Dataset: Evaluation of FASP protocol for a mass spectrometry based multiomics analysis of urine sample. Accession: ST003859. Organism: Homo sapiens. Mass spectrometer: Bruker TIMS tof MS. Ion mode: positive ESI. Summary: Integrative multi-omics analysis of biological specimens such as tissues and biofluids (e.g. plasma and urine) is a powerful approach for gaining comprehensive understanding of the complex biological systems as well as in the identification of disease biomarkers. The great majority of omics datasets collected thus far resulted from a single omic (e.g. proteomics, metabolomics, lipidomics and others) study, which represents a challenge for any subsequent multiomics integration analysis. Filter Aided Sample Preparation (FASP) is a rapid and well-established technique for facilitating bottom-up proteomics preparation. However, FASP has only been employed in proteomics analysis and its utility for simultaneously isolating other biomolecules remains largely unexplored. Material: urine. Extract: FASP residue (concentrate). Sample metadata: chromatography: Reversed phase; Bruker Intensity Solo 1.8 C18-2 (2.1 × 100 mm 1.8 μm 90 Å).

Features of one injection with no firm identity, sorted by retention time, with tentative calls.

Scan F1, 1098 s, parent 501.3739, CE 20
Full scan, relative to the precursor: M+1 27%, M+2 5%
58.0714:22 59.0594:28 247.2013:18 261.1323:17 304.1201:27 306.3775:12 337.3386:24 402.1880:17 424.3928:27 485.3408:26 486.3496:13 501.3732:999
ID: Tentative composition C26H54NaO7+. Another ion of the same compound would help confirm this.

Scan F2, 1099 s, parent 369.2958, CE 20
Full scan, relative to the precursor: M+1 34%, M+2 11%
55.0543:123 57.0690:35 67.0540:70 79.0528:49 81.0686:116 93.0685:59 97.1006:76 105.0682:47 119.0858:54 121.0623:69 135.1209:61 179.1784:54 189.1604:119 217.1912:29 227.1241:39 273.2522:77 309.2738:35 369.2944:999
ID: Small ions: 97.1006 C7H13+, 67.0540 C5H7+, 57.0690 C4H9+, 55.0543 C4H7+.

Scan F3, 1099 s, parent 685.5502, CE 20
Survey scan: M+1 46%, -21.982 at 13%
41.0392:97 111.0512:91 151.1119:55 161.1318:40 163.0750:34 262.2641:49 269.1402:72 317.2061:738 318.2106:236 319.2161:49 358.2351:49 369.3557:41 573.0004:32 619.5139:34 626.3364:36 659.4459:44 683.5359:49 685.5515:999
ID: Ion C45H74NaO3+, likely [M+Na]+ of C45H74O3; structure open.

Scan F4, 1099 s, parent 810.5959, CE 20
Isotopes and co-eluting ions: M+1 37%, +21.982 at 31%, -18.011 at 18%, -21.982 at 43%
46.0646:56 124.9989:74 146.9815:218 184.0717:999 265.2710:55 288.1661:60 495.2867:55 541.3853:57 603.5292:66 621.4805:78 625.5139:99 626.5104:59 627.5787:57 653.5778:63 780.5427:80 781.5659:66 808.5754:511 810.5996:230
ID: Likely the lipid PC 38:4 (C46H84NO8P, [M+H]+).
Peak assignments: 810.5996 = C46H85NO8P+ precursor | 625.5139 = C34H74O7P+ | 621.4805 = C34H70O7P+ | 541.3853 = C27H58O8P+ | 495.2867 = C27H44O6P+ | 184.0717 = C5H15NO4P+ | 124.9989 = C2H6O4P+ | 46.0646 = C2H8N+

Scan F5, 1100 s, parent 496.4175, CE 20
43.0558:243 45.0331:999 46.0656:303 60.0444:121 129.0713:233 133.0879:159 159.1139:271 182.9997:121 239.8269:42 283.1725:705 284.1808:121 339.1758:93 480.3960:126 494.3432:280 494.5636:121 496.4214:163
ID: Tentative composition C26H58NO7+. A better scan would help confirm this.

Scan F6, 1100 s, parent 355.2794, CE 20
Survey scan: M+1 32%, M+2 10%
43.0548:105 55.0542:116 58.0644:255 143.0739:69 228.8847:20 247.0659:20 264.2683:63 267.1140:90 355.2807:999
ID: Small ions: 58.0644 C3H8N+, 55.0542 C4H7+.

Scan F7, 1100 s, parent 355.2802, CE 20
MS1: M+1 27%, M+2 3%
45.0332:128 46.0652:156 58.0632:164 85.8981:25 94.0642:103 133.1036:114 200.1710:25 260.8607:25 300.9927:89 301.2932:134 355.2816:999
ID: Small ions: 94.0642 C6H8N+, 46.0652 C2H8N+, 45.0332 C2H5O+.

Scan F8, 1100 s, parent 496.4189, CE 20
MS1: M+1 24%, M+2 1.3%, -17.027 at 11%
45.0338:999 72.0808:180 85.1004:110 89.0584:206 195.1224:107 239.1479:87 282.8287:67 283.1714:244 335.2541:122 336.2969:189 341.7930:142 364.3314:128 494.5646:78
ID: Tentative composition C26H58NO7+. A better scan would help confirm this.
Possible structures for C26H54O7 [M+NH4]+ (probability): 3,6,9,12,15,18-Hexaoxadotriacontan-1-ol, CCCCCCCCCCCCCCOCCOCCOCCOCCOCCOCCO (33%) | not listed (67%)
Peak assignments: 239.1479 = C10H23O6+ | 195.1224 = C8H19O5+ | 85.1004 = C6H13+ | 45.0338 = C2H5O+

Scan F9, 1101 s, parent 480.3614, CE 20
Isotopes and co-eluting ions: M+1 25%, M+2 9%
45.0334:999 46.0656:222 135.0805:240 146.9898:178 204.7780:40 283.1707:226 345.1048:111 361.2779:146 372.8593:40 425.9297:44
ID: Small ions: 135.0805 C9H11O+, 45.0334 C2H5O+.

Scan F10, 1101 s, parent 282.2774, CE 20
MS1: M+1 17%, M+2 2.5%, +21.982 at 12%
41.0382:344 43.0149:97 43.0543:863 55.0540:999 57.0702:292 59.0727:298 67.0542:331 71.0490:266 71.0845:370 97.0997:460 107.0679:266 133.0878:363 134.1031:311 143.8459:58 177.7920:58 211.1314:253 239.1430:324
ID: Tentative composition C18H36NO+.
Peak assignments: 71.0845 = C5H11+ | 71.0490 = C4H7O+ | 67.0542 = C5H7+ | 57.0702 = C4H9+ | 55.0540 = C4H7+ | 43.0543 = C3H7+ | 41.0382 = C3H5+

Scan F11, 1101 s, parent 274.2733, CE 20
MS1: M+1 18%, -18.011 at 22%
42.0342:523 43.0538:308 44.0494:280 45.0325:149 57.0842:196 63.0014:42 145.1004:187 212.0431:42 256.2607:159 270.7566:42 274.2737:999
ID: [M+H]+ of C16H35NO2; a weak lead is Lauryldiethanolamine, CCCCCCCCCCCCN(CCO)CCO or something close to it. A better scan would help confirm this.
Possible structures (probability): Lauryldiethanolamine, CCCCCCCCCCCCN(CCO)CCO as [M+H]+ (36%) | Palmitic acid, CCCCCCCCCCCCCCCC(=O)O as [M+NH4]+ (5%) | not listed (59%)
Peak assignments: 274.2737 = C16H36NO2+ precursor | 45.0325 = C2H5O+ | 44.0494 = C2H6N+ | 43.0538 = C3H7+ | 42.0342 = C2H4N+

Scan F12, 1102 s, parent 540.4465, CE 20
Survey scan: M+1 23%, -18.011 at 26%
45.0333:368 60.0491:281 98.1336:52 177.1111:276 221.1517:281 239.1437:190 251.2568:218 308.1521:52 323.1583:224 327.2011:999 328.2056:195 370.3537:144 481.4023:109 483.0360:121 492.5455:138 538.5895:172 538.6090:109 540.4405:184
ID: Tentative composition C28H62NO8+. A better scan would help confirm this.

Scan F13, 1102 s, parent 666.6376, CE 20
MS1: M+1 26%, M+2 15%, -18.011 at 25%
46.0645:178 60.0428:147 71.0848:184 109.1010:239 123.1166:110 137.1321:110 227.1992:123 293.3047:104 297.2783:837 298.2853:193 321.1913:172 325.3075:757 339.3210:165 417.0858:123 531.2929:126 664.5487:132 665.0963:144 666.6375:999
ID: Tentative composition C42H84NO4+. A better scan would help confirm this.

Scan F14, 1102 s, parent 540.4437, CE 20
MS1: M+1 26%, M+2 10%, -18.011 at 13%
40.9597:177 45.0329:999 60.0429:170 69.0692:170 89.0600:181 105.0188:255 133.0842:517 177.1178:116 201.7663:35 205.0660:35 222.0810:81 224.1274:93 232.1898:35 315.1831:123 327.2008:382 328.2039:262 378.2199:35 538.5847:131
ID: Tentative composition C28H62NO8+. A better scan would help confirm this.
Possible structures for C28H58O8 [M+NH4]+ (probability): CCCCCCCCCCCCCCOCCOCCOCCOCCOCCOCCOCCO (29%) | not listed (71%)
Peak assignments: 327.2008 = C14H31O8+ | 224.1274 = C12H18NO3+ | 105.0188 = C3H5O4+ | 69.0692 = C5H9+ | 45.0329 = C2H5O+

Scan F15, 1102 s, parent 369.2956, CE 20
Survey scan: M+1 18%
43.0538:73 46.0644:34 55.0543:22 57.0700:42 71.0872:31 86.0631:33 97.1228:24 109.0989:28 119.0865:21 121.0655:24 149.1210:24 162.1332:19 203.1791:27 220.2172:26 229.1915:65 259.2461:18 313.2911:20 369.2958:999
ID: Small ions: 57.0700 C4H9+, 55.0543 C4H7+, 46.0644 C2H8N+, 43.0538 C3H7+.

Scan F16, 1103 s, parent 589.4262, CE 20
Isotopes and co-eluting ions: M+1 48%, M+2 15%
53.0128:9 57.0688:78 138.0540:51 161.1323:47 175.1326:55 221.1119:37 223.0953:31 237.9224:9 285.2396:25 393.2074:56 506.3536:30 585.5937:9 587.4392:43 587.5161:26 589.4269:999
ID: Small ions: 161.1323 C12H17+, 138.0540 C7H8NO2+, 53.0128 C2HN2+.

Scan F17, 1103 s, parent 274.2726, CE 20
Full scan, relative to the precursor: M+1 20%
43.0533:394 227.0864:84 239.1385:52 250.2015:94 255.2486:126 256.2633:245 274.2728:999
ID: Tentative composition C16H36NO2+.
Peak assignments: 274.2728 = C16H36NO2+ precursor | 256.2633 = C16H34NO+ (loss of H2O) | 43.0533 = C3H7+

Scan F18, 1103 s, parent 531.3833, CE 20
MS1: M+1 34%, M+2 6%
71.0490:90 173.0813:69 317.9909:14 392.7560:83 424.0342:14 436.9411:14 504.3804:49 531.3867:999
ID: Small ions: 173.0813 C9H9N4+, 71.0490 C4H7O+.

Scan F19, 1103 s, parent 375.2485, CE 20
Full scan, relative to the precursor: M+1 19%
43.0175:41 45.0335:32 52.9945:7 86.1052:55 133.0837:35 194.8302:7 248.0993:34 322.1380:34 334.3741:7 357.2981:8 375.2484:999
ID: Small ions: 45.0335 C2H5O+, 43.0175 C2H3O+.

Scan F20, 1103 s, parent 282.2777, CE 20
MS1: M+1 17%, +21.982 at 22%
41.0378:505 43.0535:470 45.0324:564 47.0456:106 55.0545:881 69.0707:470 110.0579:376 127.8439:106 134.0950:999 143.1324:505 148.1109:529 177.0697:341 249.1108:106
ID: Tentative composition C18H36NO+.

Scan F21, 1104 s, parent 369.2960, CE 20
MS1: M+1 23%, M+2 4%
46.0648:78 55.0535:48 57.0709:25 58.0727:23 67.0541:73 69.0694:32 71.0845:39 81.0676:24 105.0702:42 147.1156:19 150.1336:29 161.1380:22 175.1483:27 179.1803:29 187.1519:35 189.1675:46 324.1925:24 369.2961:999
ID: Small ions: 69.0694 C5H9+, 67.0541 C5H7+, 55.0535 C4H7+, 46.0648 C2H8N+.

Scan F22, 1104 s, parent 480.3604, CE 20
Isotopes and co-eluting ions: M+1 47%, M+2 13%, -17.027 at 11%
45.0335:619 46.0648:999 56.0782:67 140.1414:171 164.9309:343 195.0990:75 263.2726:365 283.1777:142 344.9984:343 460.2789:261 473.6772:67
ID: Small ions: 46.0648 C2H8N+, 45.0335 C2H5O+.

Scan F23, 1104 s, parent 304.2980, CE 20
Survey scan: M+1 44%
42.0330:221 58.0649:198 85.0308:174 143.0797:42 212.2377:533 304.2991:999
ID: Tentative composition C21H38N+.

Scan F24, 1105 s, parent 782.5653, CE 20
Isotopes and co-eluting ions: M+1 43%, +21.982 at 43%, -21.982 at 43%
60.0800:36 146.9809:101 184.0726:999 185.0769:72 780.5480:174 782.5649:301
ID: Tentative composition C44H81NO8P+. Likely class: Glycerophospholipids.
Peak assignments: 782.5649 = C44H81NO8P+ precursor | 184.0726 = C5H15NO4P+

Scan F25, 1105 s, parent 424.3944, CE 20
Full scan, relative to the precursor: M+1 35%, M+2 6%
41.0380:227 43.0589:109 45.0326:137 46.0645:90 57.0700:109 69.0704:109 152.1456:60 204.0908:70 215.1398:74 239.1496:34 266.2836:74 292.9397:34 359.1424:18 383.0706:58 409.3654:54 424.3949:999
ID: Small ions: 57.0700 C4H9+, 46.0645 C2H8N+, 41.0380 C3H5+.
